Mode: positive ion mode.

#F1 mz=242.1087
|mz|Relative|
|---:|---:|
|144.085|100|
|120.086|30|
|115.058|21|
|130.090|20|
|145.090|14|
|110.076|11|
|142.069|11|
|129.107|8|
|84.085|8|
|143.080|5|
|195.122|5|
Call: No formula scored well. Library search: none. RT = 1.8 min

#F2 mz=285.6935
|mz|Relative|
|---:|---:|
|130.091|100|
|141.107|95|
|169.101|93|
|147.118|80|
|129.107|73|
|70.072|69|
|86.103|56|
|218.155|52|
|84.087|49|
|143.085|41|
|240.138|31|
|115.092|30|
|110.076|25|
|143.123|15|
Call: No formula scored well. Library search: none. RT = 2.6 min

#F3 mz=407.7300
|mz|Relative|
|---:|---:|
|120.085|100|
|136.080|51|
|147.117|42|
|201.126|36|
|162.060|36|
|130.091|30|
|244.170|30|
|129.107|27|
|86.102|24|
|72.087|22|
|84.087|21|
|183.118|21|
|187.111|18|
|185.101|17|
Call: No formula scored well. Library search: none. RT = 2.8 min

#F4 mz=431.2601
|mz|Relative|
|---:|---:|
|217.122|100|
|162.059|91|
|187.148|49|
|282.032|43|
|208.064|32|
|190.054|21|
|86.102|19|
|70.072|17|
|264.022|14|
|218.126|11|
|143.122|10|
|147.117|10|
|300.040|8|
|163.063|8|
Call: Tentative formulas, best first: C21H39N2O5S+ 0.08. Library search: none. RT = 2.9 min

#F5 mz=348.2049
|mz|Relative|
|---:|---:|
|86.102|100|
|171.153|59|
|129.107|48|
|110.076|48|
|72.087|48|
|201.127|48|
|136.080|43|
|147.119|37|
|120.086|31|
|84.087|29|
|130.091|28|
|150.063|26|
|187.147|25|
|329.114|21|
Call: By mass alone: 147.119 C11H15+. No formula scored well. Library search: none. RT = 3.0 min

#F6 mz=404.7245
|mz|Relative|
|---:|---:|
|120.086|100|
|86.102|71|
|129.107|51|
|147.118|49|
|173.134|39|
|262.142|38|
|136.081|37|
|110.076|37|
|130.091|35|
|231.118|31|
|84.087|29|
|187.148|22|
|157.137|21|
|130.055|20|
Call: By mass alone: 173.134 C13H17+, 147.118 C11H15+. No formula scored well. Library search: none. RT = 3.0 min

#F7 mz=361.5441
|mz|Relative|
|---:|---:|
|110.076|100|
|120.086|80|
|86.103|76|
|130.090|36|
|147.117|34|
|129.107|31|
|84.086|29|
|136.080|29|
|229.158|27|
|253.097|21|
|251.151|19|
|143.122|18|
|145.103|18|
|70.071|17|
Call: By mass alone: 145.103 C11H13+. No formula scored well. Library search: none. RT = 3.3 min

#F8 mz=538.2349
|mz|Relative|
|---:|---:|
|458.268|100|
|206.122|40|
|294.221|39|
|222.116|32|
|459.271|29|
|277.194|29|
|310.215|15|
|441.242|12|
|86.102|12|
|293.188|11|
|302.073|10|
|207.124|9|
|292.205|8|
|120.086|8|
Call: Neutral losses: HPO3 to 458.268. No formula scored well. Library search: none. RT = 3.3 min

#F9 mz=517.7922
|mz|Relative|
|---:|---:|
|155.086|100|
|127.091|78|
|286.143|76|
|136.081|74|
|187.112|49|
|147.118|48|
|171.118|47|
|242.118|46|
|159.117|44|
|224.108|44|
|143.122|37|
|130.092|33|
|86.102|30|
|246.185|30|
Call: By mass alone: 171.118 C13H15+, 147.118 C11H15+. No formula scored well. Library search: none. RT = 3.4 min

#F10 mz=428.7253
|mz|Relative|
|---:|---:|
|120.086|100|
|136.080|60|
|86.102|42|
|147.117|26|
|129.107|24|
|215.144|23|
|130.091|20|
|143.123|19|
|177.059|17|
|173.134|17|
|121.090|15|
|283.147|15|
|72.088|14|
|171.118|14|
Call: By mass alone: 173.134 C13H17+, 171.118 C13H15+. No formula scored well. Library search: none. RT = 3.4 min

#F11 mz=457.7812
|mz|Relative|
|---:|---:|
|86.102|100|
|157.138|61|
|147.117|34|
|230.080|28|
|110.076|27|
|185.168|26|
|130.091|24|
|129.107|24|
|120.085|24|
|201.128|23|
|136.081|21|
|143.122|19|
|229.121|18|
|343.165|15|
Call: No formula scored well. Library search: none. RT = 3.5 min

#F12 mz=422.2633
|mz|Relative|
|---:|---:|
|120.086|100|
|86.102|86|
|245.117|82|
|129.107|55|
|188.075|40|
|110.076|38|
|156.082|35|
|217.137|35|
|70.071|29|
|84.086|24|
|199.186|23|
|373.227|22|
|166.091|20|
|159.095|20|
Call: By mass alone: 156.082 C11H10N+. No formula scored well. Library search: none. RT = 3.7 min

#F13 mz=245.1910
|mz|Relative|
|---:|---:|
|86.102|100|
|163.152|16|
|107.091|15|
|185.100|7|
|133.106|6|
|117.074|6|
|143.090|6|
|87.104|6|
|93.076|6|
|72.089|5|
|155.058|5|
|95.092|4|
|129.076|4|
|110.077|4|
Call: Best ion formula, uncertain: C17H25O+. May be an in-source fragment. Much of the strong signal is not assigned to this ion. RT = 3.7 min

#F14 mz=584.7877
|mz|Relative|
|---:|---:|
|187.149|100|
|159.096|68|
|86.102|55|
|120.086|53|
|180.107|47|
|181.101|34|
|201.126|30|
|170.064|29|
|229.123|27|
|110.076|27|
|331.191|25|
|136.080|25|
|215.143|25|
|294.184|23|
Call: No formula scored well. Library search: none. RT = 3.9 min

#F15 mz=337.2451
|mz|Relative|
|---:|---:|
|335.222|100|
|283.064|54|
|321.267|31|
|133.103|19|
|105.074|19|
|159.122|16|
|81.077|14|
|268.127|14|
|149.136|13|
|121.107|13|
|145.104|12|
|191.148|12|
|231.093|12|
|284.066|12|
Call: By mass alone: 133.103 C10H13+. No formula scored well. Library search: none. RT = 5.8 min

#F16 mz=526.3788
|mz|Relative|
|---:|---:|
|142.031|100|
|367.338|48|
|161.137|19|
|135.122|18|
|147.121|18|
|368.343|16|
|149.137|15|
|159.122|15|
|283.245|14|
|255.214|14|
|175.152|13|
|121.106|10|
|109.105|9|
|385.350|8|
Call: Tentative formulas, best first: C26H56NO7S+ 0.12. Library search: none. RT = 6.0 min

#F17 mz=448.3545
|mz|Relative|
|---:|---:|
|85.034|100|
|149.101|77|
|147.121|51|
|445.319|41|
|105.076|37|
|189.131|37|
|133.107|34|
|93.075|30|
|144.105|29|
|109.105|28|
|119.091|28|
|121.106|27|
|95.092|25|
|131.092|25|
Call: No formula scored well. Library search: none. RT = 6.7 min

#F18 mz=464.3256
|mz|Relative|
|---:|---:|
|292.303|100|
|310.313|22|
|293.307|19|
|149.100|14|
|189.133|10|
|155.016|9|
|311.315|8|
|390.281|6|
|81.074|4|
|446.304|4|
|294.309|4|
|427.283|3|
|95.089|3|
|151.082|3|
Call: Tentative formulas, best first: C24H50NO3S2+ 0.09. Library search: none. RT = 6.9 min

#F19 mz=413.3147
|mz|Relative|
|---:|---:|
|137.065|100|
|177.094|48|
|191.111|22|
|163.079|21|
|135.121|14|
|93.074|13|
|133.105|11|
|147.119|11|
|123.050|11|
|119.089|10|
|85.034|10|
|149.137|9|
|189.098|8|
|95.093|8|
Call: No formula scored well. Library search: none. RT = 7.0 min

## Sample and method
Sample origin: Mus musculus
MS platform: impact
Preparation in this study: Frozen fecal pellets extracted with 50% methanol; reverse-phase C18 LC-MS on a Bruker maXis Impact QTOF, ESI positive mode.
Extract: 50% methanol
Health: Chagas disease (infected)
Treatment: Trypanosoma cruzi infection (CL+Luc)
Material: feces
Latitude and longitude as deposited: 32.84 N, 117.26 W
Infection phase: post
Method: LC-MS C18 positive ESI, maXis Impact
Time: day 64 post-infection
